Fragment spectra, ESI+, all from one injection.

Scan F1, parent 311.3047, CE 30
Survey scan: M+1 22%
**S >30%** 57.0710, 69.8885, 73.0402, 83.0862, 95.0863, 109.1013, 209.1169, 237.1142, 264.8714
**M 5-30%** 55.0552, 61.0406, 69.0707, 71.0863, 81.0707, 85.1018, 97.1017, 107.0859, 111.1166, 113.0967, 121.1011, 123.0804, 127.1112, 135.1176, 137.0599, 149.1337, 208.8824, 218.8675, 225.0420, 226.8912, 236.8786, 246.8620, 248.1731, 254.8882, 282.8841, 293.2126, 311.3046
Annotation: Tentative composition C19H39N2O+. Retention 15.2 min.
Fragment ions: 55.0552 = C4H7+; 57.0710 = C4H9+; 69.0707 = C5H9+; 71.0863 = C5H11+; 73.0402 = C2H5N2O+; 81.0707 = C6H9+; 83.0862 = C6H11+; 85.1018 = C6H13+; 95.0863 = C7H11+; 97.1017 = C7H13+; 107.0859 = C8H11+; 109.1013 = C8H13+; 111.1166 = C8H15+; 113.0967 = C7H13O+; 121.1011 = C9H13+; 123.0804 = C8H11O+; 135.1176 = C10H15+; 149.1337 = C11H17+; 311.3046 = precursor
Ranked candidates for C19H38N2O [M+H]+: [(Z)-octadec-9-enyl]urea, CCCCCCCCC=CCCCCCCCCNC(N)=O 0.20; none of these 0.80

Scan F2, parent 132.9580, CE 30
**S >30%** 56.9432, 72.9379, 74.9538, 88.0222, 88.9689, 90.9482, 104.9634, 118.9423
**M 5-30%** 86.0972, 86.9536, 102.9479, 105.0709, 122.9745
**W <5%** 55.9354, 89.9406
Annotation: Reads as inorganic or metal-containing ion. Retention 15.2 min.

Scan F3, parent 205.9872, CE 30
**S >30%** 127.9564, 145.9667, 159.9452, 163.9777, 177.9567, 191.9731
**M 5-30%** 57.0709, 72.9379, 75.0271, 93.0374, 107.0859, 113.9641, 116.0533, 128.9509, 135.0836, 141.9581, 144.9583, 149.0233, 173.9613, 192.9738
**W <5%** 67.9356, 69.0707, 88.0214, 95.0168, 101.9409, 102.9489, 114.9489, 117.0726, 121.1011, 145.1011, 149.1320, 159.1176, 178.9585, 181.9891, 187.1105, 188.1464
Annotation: Reads as inorganic or metal-containing ion. Retention 15.2 min.

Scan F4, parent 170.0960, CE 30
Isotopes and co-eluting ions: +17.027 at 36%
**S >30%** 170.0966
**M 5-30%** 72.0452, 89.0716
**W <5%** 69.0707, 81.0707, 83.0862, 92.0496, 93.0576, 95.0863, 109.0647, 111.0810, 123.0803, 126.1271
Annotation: The ion is C12H12N+. May be an in-source fragment. Retention 15.2 min.

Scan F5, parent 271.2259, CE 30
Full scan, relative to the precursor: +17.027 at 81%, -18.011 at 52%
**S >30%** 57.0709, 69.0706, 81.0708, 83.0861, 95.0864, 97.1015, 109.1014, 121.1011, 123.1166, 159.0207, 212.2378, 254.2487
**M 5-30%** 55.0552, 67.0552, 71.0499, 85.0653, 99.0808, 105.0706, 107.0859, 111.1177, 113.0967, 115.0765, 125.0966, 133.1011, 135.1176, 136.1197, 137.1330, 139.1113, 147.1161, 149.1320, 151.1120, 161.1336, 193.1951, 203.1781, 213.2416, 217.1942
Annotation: Likely formula C16H30O3 ([M+H]+, ion C16H31O3+). Class: Fatty Acyls. This scan alone may not settle the call. Retention 15.2 min.
Fragment ions: 55.0552 = C4H7+; 57.0709 = C4H9+; 67.0552 = C5H7+; 69.0706 = C5H9+; 71.0499 = C4H7O+; 81.0708 = C6H9+; 83.0861 = C6H11+; 85.0653 = C5H9O+; 95.0864 = C7H11+; 97.1015 = C7H13+; 99.0808 = C6H11O+; 105.0706 = C8H9+; 107.0859 = C8H11+; 109.1014 = C8H13+; 111.1177 = C8H15+; 113.0967 = C7H13O+; 115.0765 = C6H11O2+; 121.1011 = C9H13+; 123.1166 = C9H15+; 125.0966 = C8H13O+; 133.1011 = C10H13+; 135.1176 = C10H15+; 137.1330 = C10H17+; 139.1113 = C9H15O+; 193.1951 = C14H25+

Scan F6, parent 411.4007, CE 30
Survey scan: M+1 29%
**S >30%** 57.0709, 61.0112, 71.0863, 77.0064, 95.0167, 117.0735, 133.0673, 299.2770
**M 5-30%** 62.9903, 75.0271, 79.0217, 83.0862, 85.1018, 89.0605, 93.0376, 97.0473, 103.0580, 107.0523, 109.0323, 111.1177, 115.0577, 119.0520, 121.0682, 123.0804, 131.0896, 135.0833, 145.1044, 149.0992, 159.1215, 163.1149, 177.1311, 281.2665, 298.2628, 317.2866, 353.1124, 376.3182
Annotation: Small ions: 111.1177 C8H15+, 89.0605 C4H9O2+, 85.1018 C6H13+, 83.0862 C6H11+, 71.0863 C5H11+. Formula: undetermined. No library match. Retention 15.2 min.

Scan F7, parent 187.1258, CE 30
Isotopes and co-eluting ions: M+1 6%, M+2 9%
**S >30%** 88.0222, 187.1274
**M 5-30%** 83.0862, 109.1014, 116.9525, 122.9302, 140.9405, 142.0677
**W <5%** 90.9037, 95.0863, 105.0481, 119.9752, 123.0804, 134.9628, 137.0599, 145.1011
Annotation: [M+H]+ of C9H18N2S; best candidate, uncertain: 3-cyclohexyl-1,1-dimethylthiourea, CN(C)C(=S)NC1CCCCC1. Retention 15.3 min.
Fragment ions: 83.0862 = C6H11+; 88.0222 = C3H6NS+; 105.0481 = C3H9N2S+; 109.1014 = C8H13+; 187.1274 = precursor
Ranked candidates for C9H18N2S [M+H]+: 3-cyclohexyl-1,1-dimethylthiourea, CN(C)C(=S)NC1CCCCC1 0.62; none of these 0.38

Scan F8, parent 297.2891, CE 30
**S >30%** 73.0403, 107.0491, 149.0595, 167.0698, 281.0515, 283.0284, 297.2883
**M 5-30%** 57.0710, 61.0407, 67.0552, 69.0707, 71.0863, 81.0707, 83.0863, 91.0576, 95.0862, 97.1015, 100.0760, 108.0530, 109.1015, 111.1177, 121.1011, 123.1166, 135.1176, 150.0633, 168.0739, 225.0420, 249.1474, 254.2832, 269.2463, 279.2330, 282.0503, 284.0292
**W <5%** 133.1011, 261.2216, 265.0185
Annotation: Tentative composition C18H37N2O+. The spectrum may be mixed. Retention 15.3 min.

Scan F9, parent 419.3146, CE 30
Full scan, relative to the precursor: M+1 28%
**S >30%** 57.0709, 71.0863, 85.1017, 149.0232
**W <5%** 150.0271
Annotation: Small ions: 85.1017 C6H13+, 71.0863 C5H11+. Formula: undetermined. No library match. Retention 15.3 min.

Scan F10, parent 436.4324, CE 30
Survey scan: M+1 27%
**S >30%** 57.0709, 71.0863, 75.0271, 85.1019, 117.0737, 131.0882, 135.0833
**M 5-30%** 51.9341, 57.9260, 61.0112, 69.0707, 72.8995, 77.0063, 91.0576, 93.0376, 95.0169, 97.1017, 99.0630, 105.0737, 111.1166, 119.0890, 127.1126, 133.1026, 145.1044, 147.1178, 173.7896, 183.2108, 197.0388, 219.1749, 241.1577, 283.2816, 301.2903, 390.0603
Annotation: Small ions: 147.1178 C11H15+, 127.1126 C8H15O+, 97.1017 C7H13+, 85.1019 C6H13+, 71.0863 C5H11+, 69.0707 C5H9+. Formula: undetermined. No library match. Retention 15.3 min.

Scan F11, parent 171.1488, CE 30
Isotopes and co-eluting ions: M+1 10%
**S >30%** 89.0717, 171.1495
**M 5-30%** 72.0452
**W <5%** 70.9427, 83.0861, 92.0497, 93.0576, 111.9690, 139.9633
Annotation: [M+H]+ of C9H18N2O; best candidate, uncertain: 3-Cyclohexyl-1,1-dimethylurea, CN(C)C(=O)NC1CCCCC1. Retention 15.3 min.
Fragment ions: 72.0452 = C3H6NO+; 83.0861 = C6H11+; 89.0717 = C3H9N2O+; 171.1495 = precursor
Ranked candidates for C9H18N2O [M+H]+: 3-Cyclohexyl-1,1-dimethylurea, CN(C)C(=O)NC1CCCCC1 0.65; none of these 0.35

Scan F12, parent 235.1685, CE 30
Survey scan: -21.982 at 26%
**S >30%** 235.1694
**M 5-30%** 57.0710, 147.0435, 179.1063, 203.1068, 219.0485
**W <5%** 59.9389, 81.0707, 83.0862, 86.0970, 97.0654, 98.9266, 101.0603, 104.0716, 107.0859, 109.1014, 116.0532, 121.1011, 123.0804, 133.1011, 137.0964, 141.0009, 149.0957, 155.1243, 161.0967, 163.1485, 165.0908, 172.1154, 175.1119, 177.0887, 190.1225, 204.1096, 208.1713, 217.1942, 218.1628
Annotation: Losses from the precursor: C4H8 to 179.1063. Small ions: 109.1014 C8H13+, 107.0859 C8H11+, 101.0603 C5H9O2+, 86.0970 C5H12N+, 83.0862 C6H11+, 81.0707 C6H9+. Commonly read as 86.0970 (leucine or isoleucine immonium), though other structures fit. Formula: undetermined. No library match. Retention 15.3 min.

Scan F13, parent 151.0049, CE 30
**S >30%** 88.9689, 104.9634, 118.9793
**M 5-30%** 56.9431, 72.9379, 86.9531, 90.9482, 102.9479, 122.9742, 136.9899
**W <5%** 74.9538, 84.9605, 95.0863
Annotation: Reads as inorganic or metal-containing ion. Retention 15.3 min.

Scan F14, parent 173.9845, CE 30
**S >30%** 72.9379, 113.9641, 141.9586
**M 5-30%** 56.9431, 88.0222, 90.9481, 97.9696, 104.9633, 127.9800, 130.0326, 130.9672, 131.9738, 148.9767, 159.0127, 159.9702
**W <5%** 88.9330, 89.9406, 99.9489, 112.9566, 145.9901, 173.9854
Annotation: Reads as inorganic or metal-containing ion. Retention 15.3 min.

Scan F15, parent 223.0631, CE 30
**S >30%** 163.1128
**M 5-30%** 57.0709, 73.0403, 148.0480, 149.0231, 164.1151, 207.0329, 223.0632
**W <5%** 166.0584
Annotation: Formula: undetermined. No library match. Retention 15.3 min.

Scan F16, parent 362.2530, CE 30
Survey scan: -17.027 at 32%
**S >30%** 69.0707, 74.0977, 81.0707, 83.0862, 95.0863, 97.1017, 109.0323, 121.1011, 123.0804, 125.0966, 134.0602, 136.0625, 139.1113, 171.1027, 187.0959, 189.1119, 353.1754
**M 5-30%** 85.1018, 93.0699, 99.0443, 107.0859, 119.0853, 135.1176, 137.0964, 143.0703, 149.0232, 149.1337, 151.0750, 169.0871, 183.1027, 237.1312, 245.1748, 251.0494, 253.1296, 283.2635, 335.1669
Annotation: The ion is C18H36NO6+. This scan alone may not settle the call. Retention 15.3 min.
Fragment ions: 69.0707 = C5H9+; 81.0707 = C6H9+; 83.0862 = C6H11+; 85.1018 = C6H13+; 93.0699 = C7H9+; 95.0863 = C7H11+; 97.1017 = C7H13+; 99.0443 = C5H7O2+; 107.0859 = C8H11+; 119.0853 = C9H11+; 121.1011 = C9H13+; 123.0804 = C8H11O+; 125.0966 = C8H13O+; 135.1176 = C10H15+; 137.0964 = C9H13O+; 139.1113 = C9H15O+; 143.0703 = C7H11O3+; 149.0232 = C8H5O3+; 149.1337 = C11H17+; 151.0750 = C9H11O2+; 169.0871 = C9H13O3+; 171.1027 = C9H15O3+; 183.1027 = C10H15O3+; 189.1119 = C9H17O4+; 245.1748 = C13H25O4+

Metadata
Sample origin: Homo sapiens
Acquired on: Agilent 6545 QTOF
Sample: genotype: control (empty vector); material: breast cancer cells; extract: 80% methanol; strain: MDA-MB-231; chromatography: Reversed phase; Agilent InfityLab Poroshell 120 SB-C18 (100 x 2.1mm, 2.7um)
Project: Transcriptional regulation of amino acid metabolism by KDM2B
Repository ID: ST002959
